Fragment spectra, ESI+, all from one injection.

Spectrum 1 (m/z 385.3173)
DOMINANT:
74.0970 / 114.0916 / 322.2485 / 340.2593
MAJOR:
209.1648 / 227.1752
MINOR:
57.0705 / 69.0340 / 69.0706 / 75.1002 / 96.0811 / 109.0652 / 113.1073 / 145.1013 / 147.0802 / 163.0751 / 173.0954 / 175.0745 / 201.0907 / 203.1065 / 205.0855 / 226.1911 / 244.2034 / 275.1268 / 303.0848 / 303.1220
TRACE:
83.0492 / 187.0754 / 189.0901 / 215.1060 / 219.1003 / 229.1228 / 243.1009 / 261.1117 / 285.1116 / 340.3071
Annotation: Losses from the precursor: C2H7N to 340.2593. By mass alone: 145.1013 C11H13+, 114.0916 C6H12NO+, 113.1073 C6H13N2+, 109.0652 C7H9O+, 96.0811 C6H10N+, 74.0970 C4H12N+, 69.0340 C4H5O+. No formula scored well. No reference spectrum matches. RT = 184 s

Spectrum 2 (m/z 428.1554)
DOMINANT:
74.0970
MINOR:
57.0706 [C4H9+]
TRACE:
109.0650 / 329.1001 / 347.1115 / 393.1153
Annotation: Best ion formula, uncertain: C19H26NO10+. This ion alone may not settle the call. Estimated probability 0.81. RT = 185 s

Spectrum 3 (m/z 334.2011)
DOMINANT:
334.2013 [C19H28NO4+ (precursor)]
MAJOR:
122.0603 [C7H8NO+] / 316.1910 [C19H26NO3+ (loss of H2O)]
MINOR:
74.0971 [C4H12N+] / 124.1124 [C8H14N+]
TRACE:
93.0702 / 94.0655 [C6H8N+] / 96.0813 / 109.0646 / 124.0761 [C7H10NO+] / 218.1194 / 219.0284 / 219.0544 / 244.2061 / 246.1136 / 253.1077 / 270.1148 / 288.1261 / 288.1959 / 290.2114 [C18H28NO2+ (loss of CO2)] / 316.1202
Annotation: C19H28NO4+; most likely C19H27NO4 as [M+H]+. No structure assigned. Estimated probability 0.75. RT = 185 s

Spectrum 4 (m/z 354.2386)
DOMINANT:
74.0971 [C4H12N+]
MAJOR:
114.0917 [C6H12NO+]
MINOR:
57.0705 [C4H9+] / 218.8994 / 227.1748 / 229.0008 / 290.1040 / 290.1401 / 336.1067 / 336.1461
TRACE:
95.0857 / 96.0811 [C6H10N+] / 133.1016 / 138.0911 / 147.0806 [C10H11O+] / 159.0798 / 165.0907 / 173.0967 / 201.0903 / 227.1059 / 230.0846 / 234.0793 / 244.0989 / 246.1138 / 248.0901 / 262.1086 / 264.1240 / 272.1288 / 308.1131 / 308.1510 / 308.8981 / 318.1336 / 318.1699 / 336.1833
Annotation: Ion formula C18H32N3O4+; adduct and structure open. This scan alone may not settle the call. Estimated probability 0.94. RT = 185 s.
Structure candidates for C18H31N3O4 [M+H]+, most likely first: 0.14 O=C1CCCCCNC(=O)CCCCC(=O)NC(=O)CCCCCN1 (in silico); 0.86 not listed

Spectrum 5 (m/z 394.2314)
DOMINANT:
394.2315 [C18H33N3NaO5+ (precursor)]
MINOR:
74.0971 [C4H12N+] / 266.1841 [C12H25N3NaO2+]
TRACE:
55.0163 / 57.0705 [C4H9+] / 59.9934 / 95.0503 [C6H7O+] / 109.0652 [C7H9O+] / 121.1010 [C9H13+] / 124.0756 [C7H10NO+] / 213.0936 / 244.1356 / 302.1067 / 312.1252 / 330.1356 / 334.1330 / 345.6568 / 348.1057 / 360.3791 / 376.0984 / 376.1463 / 376.2168
Annotation: Best ion formula, uncertain: C18H33N3NaO5+. Estimated probability 0.53. RT = 186 s

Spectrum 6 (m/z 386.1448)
DOMINANT:
74.0971
MINOR:
57.0707 [C4H9+] / 218.1588 / 305.1014 / 351.1069
TRACE:
114.0916 / 157.1017 / 190.1594 / 245.0809 / 276.0899 / 277.1079 / 303.3175 / 304.1216 / 323.1108 / 323.1489 / 333.1351 / 351.1482 / 368.1306
Annotation: Best ion formula, uncertain: C17H24NO9+. This scan alone may not settle the call. Estimated probability 0.87. RT = 186 s

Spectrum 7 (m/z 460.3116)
DOMINANT:
74.0971
MAJOR:
89.0601 [C4H9O2+]
MINOR:
57.0706 [C4H9+] / 133.0860 [C6H13O3+] / 223.9098 / 223.9335
TRACE:
177.1122 [C8H17O4+] / 343.1158 / 353.1442 / 366.0857 / 430.0641 / 434.0213
Annotation: Best ion formula, uncertain: C20H46NO10+. Estimated probability 0.57. RT = 187 s

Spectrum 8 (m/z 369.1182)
DOMINANT:
74.0970
MAJOR:
259.0964 [C15H15O4+]
MINOR:
57.0705 [C4H9+] / 83.0496 [C5H7O+] / 95.0494 [C6H7O+] / 119.0856 [C9H11+] / 143.0854 [C11H11+] / 145.1008 [C11H13+] / 147.0805 [C10H11O+] / 159.0806 [C11H11O+] / 161.0961 [C11H13O+] / 163.0756 [C10H11O2+] / 173.0956 [C12H13O+] / 175.0747 / 175.1120 [C12H15O+] / 177.0910 [C11H13O2+] / 187.0756 [C12H11O2+] / 187.1112 / 189.0906 [C12H13O2+] / 199.1109 / 201.0914 [C13H13O2+] / 203.0699 [C12H11O3+] / 203.1062 [C13H15O2+] / 215.1061 / 217.0853 / 219.1009 / 231.1014 [C14H15O3+] / 241.0867 [C15H13O3+] / 243.1029 [C15H15O3+] / 245.0807 [C14H13O4+] / 277.1077 [C15H17O5+ (loss of C2H4O4)] / 287.0907 / 287.1289 / 305.1017 / 305.1398 / 333.0948
Annotation: C17H21O9+; most likely C17H20O9 as [M+H]+. No structure assigned. Estimated probability 0.83. RT = 188 s

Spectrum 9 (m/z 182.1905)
DOMINANT:
182.1905 [C12H24N+ (precursor)]
MAJOR:
100.1125 [C6H14N+ (loss of C6H10)]
MINOR:
55.0550 [C4H7+] / 83.0861 [C6H11+ (loss of C6H13N)] / 113.9641
TRACE:
56.9430 / 72.9377 / 90.9484 / 93.0707 / 97.9693 / 102.9483 / 108.0811 / 110.0603 / 116.9665 / 117.9905 / 122.0601 / 124.0761 / 131.9748 / 132.9586 / 136.0011 / 136.0759 / 139.9819 / 140.0704 / 141.9583 / 150.0555 / 154.0864 / 155.9750 / 159.9688 / 164.0706 / 177.9567
Annotation: Ion formula C12H24N+; adduct and structure open. This scan alone may not settle the call. Estimated probability 0.98. RT = 190 s

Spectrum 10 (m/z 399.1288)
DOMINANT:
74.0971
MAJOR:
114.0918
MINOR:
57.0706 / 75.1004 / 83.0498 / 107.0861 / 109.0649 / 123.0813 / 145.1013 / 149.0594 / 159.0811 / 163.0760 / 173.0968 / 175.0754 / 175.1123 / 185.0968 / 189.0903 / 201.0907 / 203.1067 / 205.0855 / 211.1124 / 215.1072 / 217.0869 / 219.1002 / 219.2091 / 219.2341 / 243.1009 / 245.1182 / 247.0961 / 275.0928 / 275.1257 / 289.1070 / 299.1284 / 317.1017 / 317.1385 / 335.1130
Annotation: Best ion formula, uncertain: C18H23O10+. This scan alone may not settle the call. Some main peaks are unassigned, so the spectrum may be mixed. RT = 192 s

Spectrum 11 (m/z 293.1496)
DOMINANT:
293.1502 [C15H21N2O4+ (precursor)]
MINOR:
105.0706 [C8H9+] / 107.0495 [C7H7O+] / 119.0860 [C9H11+] / 124.0758 [C7H10NO+] / 131.0862 [C10H11+] / 135.0805 [C9H11O+] / 135.1171 [C10H15+] / 136.0757 [C8H10NO+] / 138.0917 [C8H12NO+] / 145.1012 [C11H13+] / 147.0807 [C10H11O+] / 149.0969 [C10H13O+] / 157.1014 [C12H13+] / 159.0809 [C11H11O+] / 159.1173 [C12H15+] / 173.0955 / 175.1122 [C12H15O+] / 177.0911 [C11H13O2+] / 187.0754 [C12H11O2+] / 187.1116 [C13H15O+] / 201.0904 / 201.1269 / 203.1071 [C13H15O2+ (loss of C2H6N2O2)] / 205.0866 [C12H13O3+ (loss of C3H8N2O)] / 206.1173 [C12H16NO2+ (loss of C3H5NO2)] / 219.1016 [C13H15O3+ (loss of C2H6N2O)] / 229.0870 [C14H13O3+ (loss of CH8N2O)] / 229.1232 / 230.1186 [C14H16NO2+ (loss of CH5NO2)] / 247.0976 [C14H15O4+ (loss of CH6N2)] / 247.1451 [C14H19N2O2+ (loss of CH2O2)] / 248.1284 [C14H18NO3+ (loss of CH3NO)] / 263.1390 [C14H19N2O3+ (loss of CH2O)] / 275.0967 / 275.1380
Annotation: Best ion formula, uncertain: C15H21N2O4+. This scan alone may not settle the call. Estimated probability 0.82. RT = 193 s

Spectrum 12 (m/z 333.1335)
DOMINANT:
74.0970 / 143.0855 [C11H11+] / 157.1013 [C12H13+] / 169.1012 [C13H13+] / 171.1175 [C13H15+] / 185.0958 [C13H13O+] / 199.0745 / 199.1116 [C14H15O+] / 201.0905 / 213.0907 [C14H13O2+] / 219.9117 / 227.1065 [C15H15O2+] / 241.0856 / 241.1223 [C16H17O2+ (loss of C2H4O4)] / 269.1172 [C17H17O3+ (loss of CH2O2 + H2O)] / 287.1291 [C17H19O4+ (loss of CH2O2)] / 315.1285
MAJOR:
105.0704 [C8H9+] / 109.0652 [C7H9O+] / 135.0803 [C9H11O+] / 145.1014 [C11H13+] / 159.0813 [C11H11O+] / 159.1161 / 171.0805 [C12H11O+] / 173.0958 [C12H13O+] / 175.0753 [C11H11O2+] / 183.1168 [C14H15+] / 187.1117 [C13H15O+] / 195.1173 [C15H15+] / 197.0970 [C14H13O+] / 203.1072 [C13H15O2+] / 215.1068 [C14H15O2+] / 217.0862 [C13H13O3+] / 223.1118 [C16H15O+] / 259.0963 [C15H15O4+ (loss of C3H6O2)] / 287.0913 [C16H15O5+ (loss of C2H6O)]
Annotation: C18H21O6+; most likely C18H20O6 as [M+H]+. No structure assigned. Estimated probability 0.78. RT = 193 s

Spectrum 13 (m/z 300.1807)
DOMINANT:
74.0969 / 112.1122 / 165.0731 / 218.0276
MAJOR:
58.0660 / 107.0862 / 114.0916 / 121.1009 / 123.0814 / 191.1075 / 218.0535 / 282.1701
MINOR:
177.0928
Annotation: Losses from the precursor: H2O to 282.1701. By mass alone: 114.0916 C6H12NO+, 112.1122 C7H14N+, 107.0862 C8H11+, 74.0969 C4H12N+. No formula scored well. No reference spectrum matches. RT = 193 s

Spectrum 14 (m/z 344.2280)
DOMINANT:
87.0446 [C4H7O2+]
MAJOR:
74.0971
MINOR:
89.0602 [C4H9O2+] / 131.0704 [C6H11O3+] / 175.0968 [C8H15O4+] / 344.2287 [C14H34NO8+ (precursor)]
Annotation: Best ion formula, uncertain: C14H34NO8+. Estimated probability 0.65. RT = 193 s

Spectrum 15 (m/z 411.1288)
DOMINANT:
74.0971
MINOR:
57.0706 [C4H9+] / 105.0703 [C8H9+] / 107.0864 [C8H11+] / 109.0651 [C7H9O+] / 135.0807 [C9H11O+] / 147.0804 [C10H11O+] / 157.1012 [C12H13+] / 161.0951 / 175.0751 [C11H11O2+] / 183.1158 / 185.0959 [C13H13O+] / 189.0903 / 199.0763 [C13H11O2+] / 203.1065 [C13H15O2+] / 209.0976 [C15H13O+] / 211.1120 [C15H15O+] / 213.0915 [C14H13O2+] / 215.1069 [C14H15O2+] / 227.1062 / 231.1013 [C14H15O3+] / 239.1055 / 241.1218 / 243.1008 / 245.0809 [C14H13O4+] / 255.1006 / 257.1170 [C16H17O3+] / 259.0974 [C15H15O4+] / 273.1141 / 283.0966 [C17H15O4+] / 301.1083 [C17H17O5+] / 319.1176 [C17H19O6+ (loss of C2H4O4)] / 329.1025 [C18H17O6+ (loss of CH6O4)] / 347.1132 [C18H19O7+ (loss of CH2O2 + H2O)] / 365.1254 / 393.1139
Annotation: Best ion formula, uncertain: C19H23O10+. Estimated probability 0.77. RT = 194 s

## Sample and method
Source given for the study: environmental samples
MS platform: Q Exactive
Method: LC-MS/MS positive mode, Q Exactive
Setting: shipboard incubation experiment
Material: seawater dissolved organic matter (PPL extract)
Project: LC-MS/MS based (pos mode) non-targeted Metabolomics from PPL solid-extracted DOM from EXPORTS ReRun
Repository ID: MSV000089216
